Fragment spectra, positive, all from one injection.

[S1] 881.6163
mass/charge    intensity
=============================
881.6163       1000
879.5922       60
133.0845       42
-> Best ion formula, uncertain: C44H90NaO15+. Another ion of the same compound would help confirm this. Elutes at 10.1 min.

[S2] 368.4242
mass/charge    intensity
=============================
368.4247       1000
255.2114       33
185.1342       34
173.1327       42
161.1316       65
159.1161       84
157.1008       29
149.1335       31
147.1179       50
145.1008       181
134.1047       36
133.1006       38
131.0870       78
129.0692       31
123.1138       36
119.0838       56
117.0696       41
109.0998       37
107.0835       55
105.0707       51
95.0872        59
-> By mass alone: 149.1335 C11H17+, 95.0872 C7H11+. Ranked ion formulas (unconfirmed): C25H54N+ (82% of fragment height). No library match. Elutes at 10.4 min.

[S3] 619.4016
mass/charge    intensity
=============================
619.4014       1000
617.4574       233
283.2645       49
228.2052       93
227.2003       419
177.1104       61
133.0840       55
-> Tentatively CCCCCCCCCCCC(=O)OCCOCCOCCOCCOCCOCCOCCOCCOCCO or a related isomer (C30H60O11, [M+Na]+). Estimated probability 0.63. Elutes at 10.5 min.
Ranked candidates for C30H60O11 [M+Na]+: 0.63 CCCCCCCCCCCC(=O)OCCOCCOCCOCCOCCOCCOCCOCCOCCO; 0.37 something else
Peaks: 619.4014 = precursor; 283.2645 = C18H35O2+; 227.2003 = C14H27O2+; 177.1104 = C8H17O4+

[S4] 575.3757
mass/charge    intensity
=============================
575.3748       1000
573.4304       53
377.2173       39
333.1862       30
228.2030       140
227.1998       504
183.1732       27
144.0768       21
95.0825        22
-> Best ion formula, uncertain: C28H56NaO10+. Estimated probability 0.60. Elutes at 10.6 min.
Ranked candidates for C28H56O10 [M+Na]+: 0.43 CCCCCCCCCCCC(=O)OCCOCCOCCOCCOCCOCCOCCOCCO; 0.57 something else
Peaks: 575.3748 = precursor; 333.1862 = C14H30NaO7+; 227.1998 = C14H27O2+; 183.1732 = C12H23O+

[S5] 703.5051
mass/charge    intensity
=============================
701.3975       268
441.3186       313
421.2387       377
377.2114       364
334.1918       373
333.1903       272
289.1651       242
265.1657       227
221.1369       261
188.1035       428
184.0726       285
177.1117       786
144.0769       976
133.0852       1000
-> Best ion formula, uncertain: C36H72NaO11+. Another ion of the same compound would help confirm this. Estimated probability 0.68. Elutes at 10.7 min.
Peaks: 441.3186 = C23H46NaO6+; 265.1657 = C12H25O6+; 221.1369 = C10H21O5+; 177.1117 = C8H17O4+

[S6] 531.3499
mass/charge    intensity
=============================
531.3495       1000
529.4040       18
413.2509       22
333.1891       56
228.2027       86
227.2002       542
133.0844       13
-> Ranked ion formulas (unconfirmed): C28H51O9+ (74% of fragment height). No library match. Elutes at 10.7 min.

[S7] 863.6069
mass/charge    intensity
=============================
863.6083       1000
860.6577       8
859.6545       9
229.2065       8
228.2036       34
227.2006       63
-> Tentatively CCCCCCCCCCCC(=O)OCCOCCOCCOCCOCCOCCOCCOCCOCCOCCOCCOCCOCCCCCCCC or a related isomer (C44H88O14, [M+Na]+). Another ion of the same compound would help confirm this. Estimated probability 0.60. Elutes at 10.9 min.
Peaks: 863.6083 = precursor; 227.2006 = C14H27O2+

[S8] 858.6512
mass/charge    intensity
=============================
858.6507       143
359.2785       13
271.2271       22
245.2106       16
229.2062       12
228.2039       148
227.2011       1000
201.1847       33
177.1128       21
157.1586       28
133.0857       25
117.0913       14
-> Tentatively CCCCCCCCCCCC(=O)OCCOCCOCCOCCOCCOCCOCCOCCOCCOCCOCCOCCOCCCCCCCC or a related isomer (C44H88O14, [M+NH4]+). Class: Fatty Acyls. Estimated probability 0.66. Elutes at 10.9 min.
Ranked candidates for C44H88O14 [M+NH4]+: 0.66 CCCCCCCCCCCC(=O)OCCOCCOCCOCCOCCOCCOCCOCCOCCOCCOCCOCCOCCCCCCCC; 0.34 something else
Peaks: 858.6507 = precursor; 227.2011 = C14H27O2+

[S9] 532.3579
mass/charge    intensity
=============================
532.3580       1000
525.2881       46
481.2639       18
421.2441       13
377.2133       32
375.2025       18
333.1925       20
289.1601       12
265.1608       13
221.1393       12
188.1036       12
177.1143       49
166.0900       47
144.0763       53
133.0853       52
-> Ranked ion formulas (unconfirmed): C26H50N3O8+ (75% of fragment height). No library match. Elutes at 10.9 min.

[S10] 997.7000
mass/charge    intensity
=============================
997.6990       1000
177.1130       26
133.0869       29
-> Likely formula C50H102O17 ([M+Na]+, ion C50H102NaO17+). Another ion of the same compound would help confirm this. Estimated probability 0.77. Elutes at 11.0 min.
Peaks: 997.6990 = precursor; 177.1130 = C8H17O4+

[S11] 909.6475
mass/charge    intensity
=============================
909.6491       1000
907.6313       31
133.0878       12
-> Best ion formula, uncertain: C46H94NaO15+. Another ion of the same compound would help confirm this. Elutes at 11.0 min.

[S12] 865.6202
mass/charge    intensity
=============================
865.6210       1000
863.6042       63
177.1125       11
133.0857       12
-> Best ion formula, uncertain: C44H90NaO14+. Another ion of the same compound would help confirm this. Elutes at 11.1 min.

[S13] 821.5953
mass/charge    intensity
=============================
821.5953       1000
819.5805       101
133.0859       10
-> Best ion formula, uncertain: C42H86NaO13+. A better scan would help confirm this. Elutes at 11.1 min.

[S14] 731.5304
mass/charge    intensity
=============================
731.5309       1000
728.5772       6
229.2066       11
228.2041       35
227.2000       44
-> Composition C38H76NaO11+; not identified further. Another ion of the same compound would help confirm this. Elutes at 11.1 min.

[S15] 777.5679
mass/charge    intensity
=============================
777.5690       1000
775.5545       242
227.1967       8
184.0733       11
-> Composition C40H82NaO12+; not identified further. Another ion of the same compound would help confirm this. Elutes at 11.1 min.

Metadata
Organism listed for the study: Homo sapiens
Instrument: maXis
Health: no asthma
Material: child mattress dust
Dataset: Mattress Dust
Tags: asthma
Repository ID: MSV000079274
